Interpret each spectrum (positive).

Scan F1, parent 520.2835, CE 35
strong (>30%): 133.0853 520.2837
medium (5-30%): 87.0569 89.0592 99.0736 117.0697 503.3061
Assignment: Formula: undetermined. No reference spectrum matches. The spectrum may be mixed. tR 552 s.

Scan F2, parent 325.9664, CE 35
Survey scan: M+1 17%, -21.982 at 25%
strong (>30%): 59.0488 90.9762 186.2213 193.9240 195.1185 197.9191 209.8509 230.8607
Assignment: Tentative composition C7H10ClKNO9+. This scan alone may not settle the call. tR 555 s.

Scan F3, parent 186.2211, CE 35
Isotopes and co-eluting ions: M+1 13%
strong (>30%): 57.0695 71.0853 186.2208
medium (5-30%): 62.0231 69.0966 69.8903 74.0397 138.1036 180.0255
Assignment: Ion formula C12H28N+; adduct and structure open. tR 555 s.

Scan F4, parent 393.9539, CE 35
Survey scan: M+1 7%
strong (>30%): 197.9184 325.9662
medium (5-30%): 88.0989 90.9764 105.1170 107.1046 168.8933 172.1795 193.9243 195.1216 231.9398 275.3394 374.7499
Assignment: Reads as inorganic or metal-containing ion. Estimated probability 0.80. tR 556 s.

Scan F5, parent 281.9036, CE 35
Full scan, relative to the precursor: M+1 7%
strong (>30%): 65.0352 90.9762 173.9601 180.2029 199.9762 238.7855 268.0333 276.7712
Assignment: Reads as inorganic or metal-containing ion. Estimated probability 0.65. tR 556 s.

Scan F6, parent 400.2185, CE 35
strong (>30%): 70.0647 [C4H8N+] 244.1285 [C10H18N3O4+ (C7H12N2O2 lost)]
medium (5-30%): 125.0499 127.0861 [C6H11N2O+] 251.1999 359.1042 359.8350
Assignment: Ion C17H30N5O6+, likely [M+H]+ of C17H29N5O6; structure open. Likely class: Polypeptides. This scan alone may not settle the call. Estimated probability 0.93. tR 556 s.
Ranked candidates for C17H29N5O6 [M+H]+: CC(NC(=O)C1CCCN1C(=O)CNC(=O)C(N)C(C)C)C(=O)NCC(=O)O (in silico) 18%; none of these 82%

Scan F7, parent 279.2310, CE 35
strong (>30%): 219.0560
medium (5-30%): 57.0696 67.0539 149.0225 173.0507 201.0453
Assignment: Ion formula C18H31O2+; adduct and structure open. This ion alone may not settle the call. The spectrum may be mixed. tR 556 s.

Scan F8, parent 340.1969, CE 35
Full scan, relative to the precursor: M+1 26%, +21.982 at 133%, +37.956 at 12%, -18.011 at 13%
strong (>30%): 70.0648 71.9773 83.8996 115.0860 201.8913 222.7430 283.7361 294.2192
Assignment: Ion formula C15H26N5O4+; adduct and structure open. This scan alone may not settle the call. Much of the strong signal is not assigned to this ion. tR 557 s.

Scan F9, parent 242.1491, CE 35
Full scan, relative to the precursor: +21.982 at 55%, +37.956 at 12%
strong (>30%): 70.0648 [C4H8N+ (C7H12N2O3 lost)] 127.0859 [C6H11N2O+ (C5H9NO2 lost)]
medium (5-30%): 67.0724 76.9272 93.9809 188.0108
Assignment: Tentative composition C11H20N3O3+. Estimated probability 0.68. tR 557 s.

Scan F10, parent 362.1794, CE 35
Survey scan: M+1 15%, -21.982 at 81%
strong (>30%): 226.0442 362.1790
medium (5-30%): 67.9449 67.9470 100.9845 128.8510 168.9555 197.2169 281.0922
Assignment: Tentative composition C15H25N5NaO4+. This scan alone may not settle the call. tR 557 s.

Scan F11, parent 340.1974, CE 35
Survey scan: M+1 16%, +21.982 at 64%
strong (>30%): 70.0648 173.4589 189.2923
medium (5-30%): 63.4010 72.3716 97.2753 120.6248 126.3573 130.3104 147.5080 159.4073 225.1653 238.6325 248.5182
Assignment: Ion formula C15H26N5O4+; adduct and structure open. This scan alone may not settle the call. Much of the strong signal is not assigned to this ion. tR 559 s.

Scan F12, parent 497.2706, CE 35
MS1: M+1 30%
strong (>30%): 70.0648 [C4H8N+] 127.0857 [C6H11N2O+] 155.0806 [C7H11N2O2+] 244.1284 [C10H18N3O4+] 301.1490 [C12H21N4O5+ (C10H16N2O2 lost)] 497.2715 [C22H37N6O7+ precursor]
medium (5-30%): 78.1106 121.9282 149.8649 161.9143 173.2235 191.9734 254.1499 [C14H22O4+•] 423.8062
Assignment: Ion C22H37N6O7+, likely [M+H]+ of C22H36N6O7; structure open. Likely class: Polypeptides. This scan alone may not settle the call. Estimated probability 0.74. tR 560 s.

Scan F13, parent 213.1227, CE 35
strong (>30%): 70.0648 [C4H8N+ (C6H9NO3 lost)]
medium (5-30%): 77.9216 92.0670 106.1378 116.0702 [C5H10NO2+ (C5H7NO lost)] 148.0928 201.7800 213.1225 [C10H17N2O3+ precursor]
Assignment: Ion C10H17N2O3+, likely [M+H]+ of C10H16N2O3; structure open. Estimated probability 0.73. tR 561 s.
Ranked candidates for C10H16N2O3 [M+H]+: Pro-Pro, O=C(O)C1CCCN1C(=O)C1CCCN1 27%; none of these 73%

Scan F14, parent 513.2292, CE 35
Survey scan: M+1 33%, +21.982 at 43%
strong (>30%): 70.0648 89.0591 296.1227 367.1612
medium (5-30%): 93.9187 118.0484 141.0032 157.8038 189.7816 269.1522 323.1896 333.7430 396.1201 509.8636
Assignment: Formula: undetermined. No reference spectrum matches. tR 562 s.

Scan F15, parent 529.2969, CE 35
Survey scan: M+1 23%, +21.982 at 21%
strong (>30%): 72.0805 [C4H10N+] 86.0961 [C5H12N+] 143.1171 [C7H15N2O+] 171.1124 [C8H15N2O2+] 173.0912 [C7H13N2O3+] 240.1336 [C11H18N3O3+] 339.2023 [C18H29NO5+•] 447.8374
medium (5-30%): 77.0380 [C6H5+] 95.9496 110.9554 250.8535 309.9728 413.1245
Assignment: Ion C23H41N6O8+, likely [M+H]+ of C23H40N6O8; structure open. Estimated probability 0.81. tR 563 s.

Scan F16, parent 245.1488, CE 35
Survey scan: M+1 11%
strong (>30%): 86.0596 [C4H8NO+ (C7H13NO3 lost)] 86.0959 [C5H12N+ (C6H9NO4 lost)] 132.0648 [C5H10NO3+ (C6H11NO lost)]
medium (5-30%): 156.8091 167.8878 206.0662 230.1059 245.1489 [C11H21N2O4+ precursor]
Assignment: Tentatively CC(C)CC(N)C(=O)N1CC(O)CC1C(=O)O or a related isomer (C11H20N2O4, [M+H]+). Estimated probability 0.69. tR 563 s.
Ranked candidates for C11H20N2O4 [M+H]+: CC(C)CC(N)C(=O)N1CC(O)CC1C(=O)O 69%; isoleucyl-hydroxyproline, CCC(C)C(N)C(=O)N1CC(O)CC1C(=O)O 13%; none of these 18%

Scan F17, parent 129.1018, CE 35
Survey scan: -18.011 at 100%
strong (>30%): 112.0989 129.1016 [C6H13N2O+ precursor]
medium (5-30%): 58.6530 72.5308 84.0804 [C5H10N+ (CH3NO lost)] 85.8161 86.5701 89.6500 123.6503 124.4076
Assignment: Ion formula C6H13N2O+; adduct and structure open. Estimated probability 1.00. tR 563 s.
Ranked candidates for C6H12N2O [M+H]+: CCC1=NCCCN1O 7%; 1-ethyl-3-hydroxy-2-methyl-2H-imidazole, CCN1C=CN(O)C1C 6%; 1-oxido-4-aza-1-azoniabicyclo[2.2.2]octane, [O-][N+]12CCN(CC1)CC2 5%; CCN1CCCC1=NO (in silico) 5%; none of these 77%

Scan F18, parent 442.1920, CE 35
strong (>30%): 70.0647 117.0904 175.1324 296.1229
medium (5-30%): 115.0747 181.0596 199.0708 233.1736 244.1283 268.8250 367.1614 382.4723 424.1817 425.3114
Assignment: Reads as metal adduct ion. Estimated probability 0.53. The spectrum may be mixed. tR 564 s.

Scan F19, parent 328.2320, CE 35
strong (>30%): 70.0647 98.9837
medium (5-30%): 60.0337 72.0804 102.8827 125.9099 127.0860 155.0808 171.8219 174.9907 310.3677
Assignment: Formula: undetermined. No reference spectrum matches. The spectrum may be mixed. tR 565 s.

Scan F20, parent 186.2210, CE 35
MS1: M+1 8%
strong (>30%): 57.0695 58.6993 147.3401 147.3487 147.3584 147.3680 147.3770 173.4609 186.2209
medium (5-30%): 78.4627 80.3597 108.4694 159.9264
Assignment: Ion formula C12H28N+; adduct and structure open. This scan alone may not settle the call. Much of the strong signal is not assigned to this ion. tR 566 s.

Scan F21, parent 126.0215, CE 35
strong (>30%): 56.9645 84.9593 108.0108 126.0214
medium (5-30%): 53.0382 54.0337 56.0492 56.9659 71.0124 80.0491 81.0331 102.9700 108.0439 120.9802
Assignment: Likely Taurine, NCCS(=O)(=O)O (C2H7NO3S, [M+H]+). The spectrum may be mixed. tR 567 s.

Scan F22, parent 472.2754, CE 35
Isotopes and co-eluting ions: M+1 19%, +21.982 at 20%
strong (>30%): 70.0648 [C4H8N+] 72.0805 [C4H10N+] 173.0913 [C7H13N2O3+]
medium (5-30%): 146.8318 351.4295 432.1720
Assignment: Ion C21H38N5O7+, likely [M+H]+ of C21H37N5O7; structure open. Likely class: Polypeptides. This scan alone may not settle the call. Estimated probability 0.92. tR 567 s.
Ranked candidates for C21H37N5O7 [M+H]+: CC(C)C(NC(=O)C(N)C(C)O)C(=O)NC(C(=O)N1CCCC1C(=O)NCC(=O)O)C(C)C 5%; CC(C)C(N)C(=O)NC(C(=O)NC(C(=O)N1CCCC1C(=O)NCC(=O)O)C(C)C)C(C)O (in silico) 4%; CCC(C)C(N)C(=O)NC(CO)C(=O)NC(C(=O)N1CCCC1C(=O)NCC(=O)O)C(C)C (in silico) 4%; none of these 87%

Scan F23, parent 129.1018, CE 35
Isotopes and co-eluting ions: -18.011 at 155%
strong (>30%): 84.0805 [C5H10N+ (CH3NO lost)] 112.0990 129.1017 [C6H13N2O+ precursor]
medium (5-30%): 60.9352 62.0761
Assignment: Ion C6H13N2O+, likely [M+H]+ of C6H12N2O; structure open. Estimated probability 0.78. tR 567 s.
Ranked candidates for C6H12N2O [M+H]+: NC1CCCCNC1=O 30%; 4-hydroxy-1,5-dimethyl-2,3-dihydropyrazine, CC1=CN(C)CCN1O 12%; none of these 58%

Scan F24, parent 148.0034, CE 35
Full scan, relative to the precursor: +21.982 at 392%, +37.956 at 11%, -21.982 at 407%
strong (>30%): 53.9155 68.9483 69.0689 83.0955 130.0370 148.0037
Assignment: Ion formula C2H7NNaO3S+; adduct and structure open. This ion alone may not settle the call. Much of the strong signal is not assigned to this ion. tR 568 s.

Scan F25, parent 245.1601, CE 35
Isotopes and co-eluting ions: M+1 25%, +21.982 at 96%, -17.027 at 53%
strong (>30%): 84.0804 [C5H10N+ (C5H11N3O3 lost)] 129.1017 [C6H13N2O+ (C4H8N2O2 lost)] 210.1223 [C10H16N3O2+ (H2O + NH3 lost)]
medium (5-30%): 188.1116
Assignment: Tentative composition C10H21N4O3+. Likely class: Carboxylic acids and derivatives. Estimated probability 0.71. tR 568 s.

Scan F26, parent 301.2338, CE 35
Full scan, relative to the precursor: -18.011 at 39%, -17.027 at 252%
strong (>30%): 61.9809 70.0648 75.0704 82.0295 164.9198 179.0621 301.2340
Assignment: Ion formula C13H29N6O2+; adduct and structure open. This scan alone may not settle the call. Much of the strong signal is not assigned to this ion. tR 568 s.

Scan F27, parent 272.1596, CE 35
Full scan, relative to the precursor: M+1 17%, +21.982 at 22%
strong (>30%): 70.0647 [C4H8N+] 72.0804 [C4H10N+] 116.0699 [C5H10NO2+ (C7H12N2O2 lost)] 173.0914 [C7H13N2O3+ (C5H9NO lost)]
medium (5-30%): 57.0707 57.9470 65.9729 78.9643 98.1377 127.1584 187.1793
Assignment: Tentatively Val-Gly-Pro, CC(C)C(N)C(=O)NCC(=O)N1CCCC1C(=O)O or a related isomer (C12H21N3O4, [M+H]+). Likely class: Polypeptides. Estimated probability 0.57. tR 568 s.
Ranked candidates for C12H21N3O4 [M+H]+: Val-Gly-Pro, CC(C)C(N)C(=O)NCC(=O)N1CCCC1C(=O)O 57%; none of these 43%

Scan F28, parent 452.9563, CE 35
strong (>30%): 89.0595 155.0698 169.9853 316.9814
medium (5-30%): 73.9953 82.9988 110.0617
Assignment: Reads as inorganic or metal-containing ion. Estimated probability 0.80. The spectrum may be mixed. tR 569 s.

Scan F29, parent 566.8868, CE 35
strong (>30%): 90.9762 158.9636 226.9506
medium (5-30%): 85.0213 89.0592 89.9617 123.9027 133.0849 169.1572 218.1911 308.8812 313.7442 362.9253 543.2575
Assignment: Reads as inorganic or metal-containing ion. Estimated probability 0.80. tR 570 s.

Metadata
Source: Homo sapiens
Instrument: Obitrap ID-X Tribrid
Sample: decomposition stage: Skeletonised; time: 872 days post-mortem; material: tibial bone; clinical group: deceased body donor; method: HILIC, positive ESI, metabolomics
Study: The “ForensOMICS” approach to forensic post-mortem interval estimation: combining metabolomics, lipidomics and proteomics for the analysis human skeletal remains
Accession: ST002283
